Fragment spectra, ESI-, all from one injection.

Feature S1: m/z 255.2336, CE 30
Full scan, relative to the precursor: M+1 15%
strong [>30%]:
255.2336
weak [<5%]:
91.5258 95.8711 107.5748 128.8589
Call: Tentative composition C16H31O2-. A better scan would help confirm this. RT = 6.4 min

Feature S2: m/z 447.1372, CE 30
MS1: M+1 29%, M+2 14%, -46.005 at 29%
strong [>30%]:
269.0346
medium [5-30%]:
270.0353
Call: Candidate ion formulas, none certain: C16H23N4O11-, score 0.41. RT = 6.3 min

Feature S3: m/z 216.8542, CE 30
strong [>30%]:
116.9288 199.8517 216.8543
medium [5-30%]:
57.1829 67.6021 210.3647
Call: Likely inorganic or metal-containing ion. (p = 0.80). RT = 6.5 min

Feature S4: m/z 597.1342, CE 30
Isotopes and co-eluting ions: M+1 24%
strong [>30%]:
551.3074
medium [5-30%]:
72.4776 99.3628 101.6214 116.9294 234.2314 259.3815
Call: Tentative composition C34H26ClO8-. This ion alone may not settle the call. Some main peaks are unassigned, so the spectrum may be mixed. RT = 6.3 min

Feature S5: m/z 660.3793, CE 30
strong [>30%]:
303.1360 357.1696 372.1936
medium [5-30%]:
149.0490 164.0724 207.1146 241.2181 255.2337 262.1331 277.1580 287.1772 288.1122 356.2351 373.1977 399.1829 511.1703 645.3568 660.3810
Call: Tentatively CCC(C)C1NC(=O)C2C(CCN2C(=O)C(CC(C)C)NC(=O)C(Cc2ccccc2)N(C)C)Oc2ccc(c(OC)c2)C=CNC1=O or a related isomer (C37H51N5O6, [M-H]-). Likely class: Carboxylic acids and derivatives. (p = 0.52) The spectrum may be mixed. RT = 6.3 min.
Assigned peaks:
- 164.0724 C9H10NO2-
- 207.1146 C11H15N2O2-
- 241.2181 C15H29O2-
- 255.2337 C16H31O2-
- 262.1331 C14H18N2O3-•
- 287.1772 C17H23N2O2-
- 303.1360 C16H19N2O4-
- 356.2351 C21H30N3O2-
- 357.1696 C19H23N3O4-•
- 372.1936 C20H26N3O4-
- 660.3810 C37H50N5O6- precursor

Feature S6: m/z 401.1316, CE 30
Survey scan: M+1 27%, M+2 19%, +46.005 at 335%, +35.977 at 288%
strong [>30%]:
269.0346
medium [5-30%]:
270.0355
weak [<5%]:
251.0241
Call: Candidate ion formulas, none certain: C17H26N2O5PS-, score 0.79; C18H26ClN2O4S-, score 0.17. Top candidate: [M-H]- of C17H27N2O5PS. If C17H26N2O5PS-: main product ions: 269.0346 C10H10N2O5P-, 251.0241 C10H8N2O4P-. RT = 6.3 min

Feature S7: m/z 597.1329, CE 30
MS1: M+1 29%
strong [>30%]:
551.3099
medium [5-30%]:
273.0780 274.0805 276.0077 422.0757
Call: Tentative composition C34H26ClO8-. This ion alone may not settle the call. Some main peaks are unassigned, so the spectrum may be mixed. RT = 6.5 min

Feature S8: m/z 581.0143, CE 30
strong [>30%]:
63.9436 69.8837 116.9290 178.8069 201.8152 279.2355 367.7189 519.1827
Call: Likely inorganic or metal-containing ion. (p = 0.65) The spectrum may be mixed. RT = 6.4 min

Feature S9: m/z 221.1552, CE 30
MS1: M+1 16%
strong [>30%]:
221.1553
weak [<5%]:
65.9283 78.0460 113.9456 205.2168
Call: Tentative composition C14H21O2-. RT = 6.4 min

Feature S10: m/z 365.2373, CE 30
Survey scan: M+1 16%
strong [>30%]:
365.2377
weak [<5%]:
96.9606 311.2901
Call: Tentative composition C18H37O5S-. This ion alone may not settle the call. (p = 0.58). RT = 6.3 min.
Assigned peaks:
- 96.9606 HO4S-
- 365.2377 C18H37O5S- precursor

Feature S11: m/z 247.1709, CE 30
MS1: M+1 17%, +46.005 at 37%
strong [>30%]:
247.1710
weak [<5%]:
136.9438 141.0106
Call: Tentative composition C16H23O2-. This ion alone may not settle the call. RT = 6.5 min

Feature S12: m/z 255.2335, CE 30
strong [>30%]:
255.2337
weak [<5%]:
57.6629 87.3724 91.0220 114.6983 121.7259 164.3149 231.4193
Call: Composition C16H31O2-; not identified further. A better scan would help confirm this. The spectrum may be mixed. RT = 6.5 min

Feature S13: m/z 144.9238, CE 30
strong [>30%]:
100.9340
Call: Likely inorganic or metal-containing ion. A better scan would help confirm this. (p = 0.78). RT = 6.3 min

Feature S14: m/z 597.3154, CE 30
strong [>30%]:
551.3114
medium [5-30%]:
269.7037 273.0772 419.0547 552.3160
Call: Tentative composition C27H49O14-. A better scan would help confirm this. The spectrum may be mixed. RT = 6.5 min

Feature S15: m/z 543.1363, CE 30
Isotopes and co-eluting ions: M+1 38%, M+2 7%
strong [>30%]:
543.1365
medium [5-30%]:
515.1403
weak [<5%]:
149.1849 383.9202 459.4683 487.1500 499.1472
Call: Tentative composition C36H19N2O4-. A better scan would help confirm this. (p = 0.80). RT = 6.5 min.
Chance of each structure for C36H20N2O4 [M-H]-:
- O=C1c2ccc(-c3ccc4c(c3)C(=O)N(c3ccc5ccccc5c3)C4=O)cc2C(=O)N1c1ccc2ccccc2c1, p=20%
- O=C1c2cc3ccccc3cc2C(=O)C1(c1ccncc1)C1(c2ccncc2)C(=O)c2cc3ccccc3cc2C1=O, p=4%
- not listed, p=76%
Assigned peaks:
- 499.1472 C35H19N2O2- (loss of CO2)
- 515.1403 C35H19N2O3- (loss of CO)
- 543.1365 C36H19N2O4- precursor

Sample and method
Sample origin: Chryseobacterium timonianum
Acquired on: Thermo Orbitrap Exploris 120
Treatment: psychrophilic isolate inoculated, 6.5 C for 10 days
Strain: isolate C5
Method: negative ion mode
Material: sterilized milk culture
Group: psychrophile
This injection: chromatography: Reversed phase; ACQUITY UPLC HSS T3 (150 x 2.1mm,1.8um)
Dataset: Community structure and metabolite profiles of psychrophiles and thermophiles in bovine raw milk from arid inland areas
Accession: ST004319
